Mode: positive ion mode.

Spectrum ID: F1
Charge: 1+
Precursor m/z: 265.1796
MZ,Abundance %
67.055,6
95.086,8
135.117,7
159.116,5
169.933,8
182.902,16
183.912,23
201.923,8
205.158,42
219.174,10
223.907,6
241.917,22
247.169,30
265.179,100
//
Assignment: The ion is C16H25O3+. Elutes at 11.2 min.

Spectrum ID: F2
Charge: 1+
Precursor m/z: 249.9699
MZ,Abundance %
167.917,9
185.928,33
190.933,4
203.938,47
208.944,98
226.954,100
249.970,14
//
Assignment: Reads as inorganic or metal-containing ion. Elutes at 11.2 min.

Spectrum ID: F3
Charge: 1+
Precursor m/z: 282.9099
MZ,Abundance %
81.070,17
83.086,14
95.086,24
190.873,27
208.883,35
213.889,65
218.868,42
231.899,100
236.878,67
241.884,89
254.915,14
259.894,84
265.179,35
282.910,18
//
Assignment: Reads as inorganic or metal-containing ion. Elutes at 11.2 min.

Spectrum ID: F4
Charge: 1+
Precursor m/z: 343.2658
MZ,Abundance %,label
55.055,8,C4H7+
67.055,15,C5H7+
69.071,10,C5H9+
77.006,57,C2H5OS+
81.070,30,C6H9+
83.086,12,C6H11+
95.016,74,C2H7O2S+
95.086,25,C7H11+
97.102,9,C7H13+
109.102,17,C8H13+
118.032,9,
307.245,10,
325.256,100,
343.267,26,C20H39O2S+ precursor
//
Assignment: Ion C20H39O2S+, likely [M+H]+ of C20H38O2S; structure open. Elutes at 11.2 min.
Structure candidates for C20H38O2S [M+H]+, most likely first: CCCCCC=CCC=CCCCCCCCCS(=O)CCO (in silico), p=18% | none of these, p=82%

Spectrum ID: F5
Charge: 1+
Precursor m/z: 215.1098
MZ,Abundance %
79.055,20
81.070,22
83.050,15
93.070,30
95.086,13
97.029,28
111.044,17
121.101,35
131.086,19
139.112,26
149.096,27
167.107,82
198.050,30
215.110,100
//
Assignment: Mass differences fit CH4S to 167.107. Low-mass fragments fit 121.101 C9H13+, 111.044 C6H7O2+, 97.029 C5H5O2+, 95.086 C7H11+, 93.070 C7H9+, 83.050 C5H7O+, 81.070 C6H9+, 79.055 C6H7+. Elutes at 11.2 min.

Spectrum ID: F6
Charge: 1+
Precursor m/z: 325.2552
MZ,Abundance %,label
67.055,11,C5H7+
69.071,7,C5H9+
75.027,14,C3H7S+
77.006,68,C2H5OS+
81.070,21,C6H9+
83.086,8,C6H11+
93.037,15,C3H9OS+
95.016,100,
95.086,33,C7H11+
109.101,24,C8H13+
118.032,10,
123.117,13,C9H15+
307.245,13,
325.255,96,C20H37OS+ precursor
//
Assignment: Ion formula probably C20H37OS+. Another ion of the same compound would help confirm this. Elutes at 11.2 min.

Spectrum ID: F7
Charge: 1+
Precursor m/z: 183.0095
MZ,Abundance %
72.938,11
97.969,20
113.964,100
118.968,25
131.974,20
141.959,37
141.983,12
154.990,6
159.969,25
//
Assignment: Reads as inorganic or metal-containing ion. Elutes at 11.2 min.

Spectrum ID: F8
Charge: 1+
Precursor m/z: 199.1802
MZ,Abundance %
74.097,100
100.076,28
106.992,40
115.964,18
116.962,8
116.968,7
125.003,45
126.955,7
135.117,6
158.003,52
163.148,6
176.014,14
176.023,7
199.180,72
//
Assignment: Ion formula probably C11H23N2O+. Elutes at 11.3 min.

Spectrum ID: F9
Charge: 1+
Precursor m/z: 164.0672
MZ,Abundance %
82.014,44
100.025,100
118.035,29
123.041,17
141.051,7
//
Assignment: Reads as magnesium adduct ion (MgC6H10N3O+). Elutes at 11.3 min.

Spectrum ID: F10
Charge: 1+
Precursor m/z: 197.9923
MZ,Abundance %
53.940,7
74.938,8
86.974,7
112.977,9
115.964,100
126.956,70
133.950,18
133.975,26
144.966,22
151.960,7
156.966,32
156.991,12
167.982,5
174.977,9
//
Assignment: Reads as inorganic or metal-containing ion. Elutes at 11.3 min.

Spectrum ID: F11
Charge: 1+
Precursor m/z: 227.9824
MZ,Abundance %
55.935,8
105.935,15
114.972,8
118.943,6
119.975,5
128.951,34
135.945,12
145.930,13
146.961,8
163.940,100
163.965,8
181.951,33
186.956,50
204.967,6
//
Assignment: Reads as inorganic or metal-containing ion. Elutes at 11.3 min.

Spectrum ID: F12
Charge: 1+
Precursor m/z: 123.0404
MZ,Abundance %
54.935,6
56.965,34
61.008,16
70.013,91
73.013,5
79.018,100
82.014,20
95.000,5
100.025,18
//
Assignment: Reads as magnesium adduct ion (MgC4H7N2O+). Elutes at 11.3 min.

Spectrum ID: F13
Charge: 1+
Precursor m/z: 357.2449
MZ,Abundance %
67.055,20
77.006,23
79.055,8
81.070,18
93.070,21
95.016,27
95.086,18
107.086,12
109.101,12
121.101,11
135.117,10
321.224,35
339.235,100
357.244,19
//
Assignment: Mass differences fit H2O to 339.235, 2 H2O to 321.224. Low-mass fragments fit 121.101 C9H13+, 109.101 C8H13+, 107.086 C8H11+, 95.086 C7H11+, 93.070 C7H9+, 81.070 C6H9+, 79.055 C6H7+, 67.055 C5H7+. Elutes at 11.3 min.

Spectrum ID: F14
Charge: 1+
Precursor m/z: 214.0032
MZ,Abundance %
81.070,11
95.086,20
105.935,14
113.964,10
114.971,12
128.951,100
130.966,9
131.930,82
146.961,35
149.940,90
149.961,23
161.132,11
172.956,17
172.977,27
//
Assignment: Reads as inorganic or metal-containing ion. Elutes at 11.3 min.

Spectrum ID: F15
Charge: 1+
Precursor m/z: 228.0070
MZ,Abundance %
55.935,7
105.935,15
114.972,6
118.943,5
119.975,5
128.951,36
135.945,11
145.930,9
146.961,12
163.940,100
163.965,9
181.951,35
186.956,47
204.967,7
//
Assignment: Reads as inorganic or metal-containing ion. Elutes at 11.3 min.

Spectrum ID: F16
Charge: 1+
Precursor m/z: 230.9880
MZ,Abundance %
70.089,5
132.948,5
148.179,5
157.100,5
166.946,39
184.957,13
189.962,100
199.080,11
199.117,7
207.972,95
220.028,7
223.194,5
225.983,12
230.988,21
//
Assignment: Reads as inorganic or metal-containing ion. Elutes at 11.3 min.

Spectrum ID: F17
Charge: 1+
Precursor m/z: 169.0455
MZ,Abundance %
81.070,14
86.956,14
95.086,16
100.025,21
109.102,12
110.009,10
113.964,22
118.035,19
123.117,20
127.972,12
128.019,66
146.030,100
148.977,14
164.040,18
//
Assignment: Low-mass fragments fit 81.070 C6H9+. Elutes at 11.3 min.

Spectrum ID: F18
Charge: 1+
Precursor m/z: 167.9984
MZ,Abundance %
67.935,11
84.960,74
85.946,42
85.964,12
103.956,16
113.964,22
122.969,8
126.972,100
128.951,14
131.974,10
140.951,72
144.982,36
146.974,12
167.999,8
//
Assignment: Reads as inorganic or metal-containing ion. Elutes at 11.3 min.

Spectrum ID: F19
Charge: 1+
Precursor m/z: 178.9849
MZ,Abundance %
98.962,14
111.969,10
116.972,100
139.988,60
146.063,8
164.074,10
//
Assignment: Reads as inorganic or metal-containing ion. Elutes at 11.3 min.

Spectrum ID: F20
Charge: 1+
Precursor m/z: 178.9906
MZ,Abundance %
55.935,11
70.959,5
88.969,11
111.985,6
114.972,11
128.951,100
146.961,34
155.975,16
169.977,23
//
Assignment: Reads as inorganic or metal-containing ion. Elutes at 11.3 min.

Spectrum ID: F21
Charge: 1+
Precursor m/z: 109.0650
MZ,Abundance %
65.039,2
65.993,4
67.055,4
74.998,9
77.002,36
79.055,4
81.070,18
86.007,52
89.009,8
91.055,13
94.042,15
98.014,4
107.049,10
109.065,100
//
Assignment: Ion C7H9O+, likely [M+H]+ of C7H8O; structure open. Elutes at 11.3 min.

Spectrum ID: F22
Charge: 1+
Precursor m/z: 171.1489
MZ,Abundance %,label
68.953,6,
72.045,29,C3H6NO+
83.086,10,C6H11+ (*C1CCCCC1)
88.953,13,
89.071,53,C3H9N2O+
97.008,4,
106.977,6,
109.979,4,
118.984,23,
120.024,5,
127.989,6,
130.008,16,
148.019,14,
171.149,100,C9H19N2O+ precursor
//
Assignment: Likely 3-Cyclohexyl-1,1-dimethylurea, CN(C)C(=O)NC1CCCCC1 (C9H18N2O, [M+H]+). Elutes at 11.3 min.
Structure candidates for C9H18N2O [M+H]+, most likely first: 3-Cyclohexyl-1,1-dimethylurea, CN(C)C(=O)NC1CCCCC1, p=71% | none of these, p=29%

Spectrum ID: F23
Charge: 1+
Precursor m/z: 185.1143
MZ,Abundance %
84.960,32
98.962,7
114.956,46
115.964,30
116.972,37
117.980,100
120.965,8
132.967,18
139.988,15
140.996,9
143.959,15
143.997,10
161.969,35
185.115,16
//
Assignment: Reads as inorganic or metal-containing ion. Elutes at 11.3 min.

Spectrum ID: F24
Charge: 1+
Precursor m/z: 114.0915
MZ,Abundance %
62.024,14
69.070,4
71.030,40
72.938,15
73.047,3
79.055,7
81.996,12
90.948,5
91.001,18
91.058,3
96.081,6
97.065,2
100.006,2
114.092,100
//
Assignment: Ion formula probably C6H12NO+. This spectrum alone may not be enough to confirm it. Elutes at 11.4 min.

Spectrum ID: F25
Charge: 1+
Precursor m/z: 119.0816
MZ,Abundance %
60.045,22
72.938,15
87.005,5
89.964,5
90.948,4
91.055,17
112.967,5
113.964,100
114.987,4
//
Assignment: Ion formula probably C4H11N2O2+. Some main peaks are unassigned, so the spectrum may be mixed. Elutes at 11.4 min.

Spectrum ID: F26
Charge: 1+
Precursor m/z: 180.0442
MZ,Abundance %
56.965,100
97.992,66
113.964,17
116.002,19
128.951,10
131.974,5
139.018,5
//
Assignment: Reads as calcium adduct ion (CaC6H10N3O+). Elutes at 11.4 min.

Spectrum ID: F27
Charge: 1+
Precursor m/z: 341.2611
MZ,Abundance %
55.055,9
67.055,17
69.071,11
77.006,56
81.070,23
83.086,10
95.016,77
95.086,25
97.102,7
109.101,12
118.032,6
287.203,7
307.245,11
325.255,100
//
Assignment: Low-mass fragments fit 109.101 C8H13+, 97.102 C7H13+, 95.086 C7H11+, 83.086 C6H11+, 81.070 C6H9+, 69.071 C5H9+, 67.055 C5H7+, 55.055 C4H7+. Elutes at 11.4 min.

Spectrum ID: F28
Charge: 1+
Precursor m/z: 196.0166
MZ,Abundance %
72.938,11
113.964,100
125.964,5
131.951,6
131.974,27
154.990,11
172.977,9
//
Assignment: Reads as inorganic or metal-containing ion. Elutes at 11.4 min.

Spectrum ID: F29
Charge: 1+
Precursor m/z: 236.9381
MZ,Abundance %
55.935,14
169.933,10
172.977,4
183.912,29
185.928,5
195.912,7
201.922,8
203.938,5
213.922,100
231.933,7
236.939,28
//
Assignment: Reads as inorganic or metal-containing ion. Elutes at 11.4 min.

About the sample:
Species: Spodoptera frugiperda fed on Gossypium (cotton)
MS platform: Q Exactive
Preparation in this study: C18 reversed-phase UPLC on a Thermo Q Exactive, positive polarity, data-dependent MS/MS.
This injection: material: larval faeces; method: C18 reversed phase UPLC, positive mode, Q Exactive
Study: Massive Cotton pos gutcontent faeces
MassIVE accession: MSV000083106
